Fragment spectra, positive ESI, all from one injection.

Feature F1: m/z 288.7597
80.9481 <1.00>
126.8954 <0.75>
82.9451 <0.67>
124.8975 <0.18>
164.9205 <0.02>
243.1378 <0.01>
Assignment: Likely inorganic or metal-containing ion. RT 0.7 min.

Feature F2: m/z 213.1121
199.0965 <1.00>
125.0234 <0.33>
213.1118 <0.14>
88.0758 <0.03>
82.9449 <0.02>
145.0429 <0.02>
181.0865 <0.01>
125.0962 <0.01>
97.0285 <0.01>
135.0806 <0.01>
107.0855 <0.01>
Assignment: Ion C11H17O4+, likely [M+H]+ of C11H16O4; structure open. RT 6.1 min.
Annotated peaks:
- 125.0234 C6H5O3+ (loss of C5H12O)
- 199.0965 C10H15O4+ (loss of CH2)
- 213.1118 precursor

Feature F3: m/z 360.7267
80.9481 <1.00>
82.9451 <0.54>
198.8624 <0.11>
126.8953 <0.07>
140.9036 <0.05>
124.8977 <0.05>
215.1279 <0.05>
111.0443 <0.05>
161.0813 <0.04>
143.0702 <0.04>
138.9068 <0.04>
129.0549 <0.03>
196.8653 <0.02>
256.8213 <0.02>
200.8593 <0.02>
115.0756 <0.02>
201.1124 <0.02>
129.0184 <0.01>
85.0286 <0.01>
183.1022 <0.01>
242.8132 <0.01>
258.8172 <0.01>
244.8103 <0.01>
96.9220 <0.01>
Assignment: Likely inorganic or metal-containing ion. RT 0.7 min.

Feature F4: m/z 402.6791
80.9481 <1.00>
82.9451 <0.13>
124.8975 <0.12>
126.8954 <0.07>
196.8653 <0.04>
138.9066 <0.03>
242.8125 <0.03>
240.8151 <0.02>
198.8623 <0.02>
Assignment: Likely inorganic or metal-containing ion. RT 0.7 min.

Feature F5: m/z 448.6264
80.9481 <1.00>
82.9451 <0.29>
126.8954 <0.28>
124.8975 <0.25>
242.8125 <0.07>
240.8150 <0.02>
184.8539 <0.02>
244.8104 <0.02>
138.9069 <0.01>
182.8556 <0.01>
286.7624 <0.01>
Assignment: Likely inorganic or metal-containing ion. RT 0.7 min.

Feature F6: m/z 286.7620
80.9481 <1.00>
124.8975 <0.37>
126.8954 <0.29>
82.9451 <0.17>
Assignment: Likely inorganic or metal-containing ion. RT 0.7 min.

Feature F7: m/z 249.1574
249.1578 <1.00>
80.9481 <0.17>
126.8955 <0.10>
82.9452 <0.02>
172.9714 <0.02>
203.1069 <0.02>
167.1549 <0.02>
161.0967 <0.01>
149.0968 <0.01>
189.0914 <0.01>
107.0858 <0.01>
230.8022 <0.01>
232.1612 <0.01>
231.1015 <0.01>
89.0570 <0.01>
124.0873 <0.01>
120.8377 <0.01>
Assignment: The ion is C12H22N2NaO2+. Another ion of the same compound would help confirm this. RT 0.6 min.

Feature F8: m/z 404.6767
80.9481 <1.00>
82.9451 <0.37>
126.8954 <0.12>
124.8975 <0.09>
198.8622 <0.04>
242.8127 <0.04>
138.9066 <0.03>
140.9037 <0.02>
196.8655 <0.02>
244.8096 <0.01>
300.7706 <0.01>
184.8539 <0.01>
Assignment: Likely inorganic or metal-containing ion. RT 0.7 min.

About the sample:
Source given for the study: environmental samples
Instrument: Q Exactive
Study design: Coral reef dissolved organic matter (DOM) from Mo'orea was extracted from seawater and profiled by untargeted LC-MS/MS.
Method: Q Exactive LC-MS/MS, PPL extract
Material: seawater DOM (PPL extract)
Setting: coral reef, Mo'orea
Title: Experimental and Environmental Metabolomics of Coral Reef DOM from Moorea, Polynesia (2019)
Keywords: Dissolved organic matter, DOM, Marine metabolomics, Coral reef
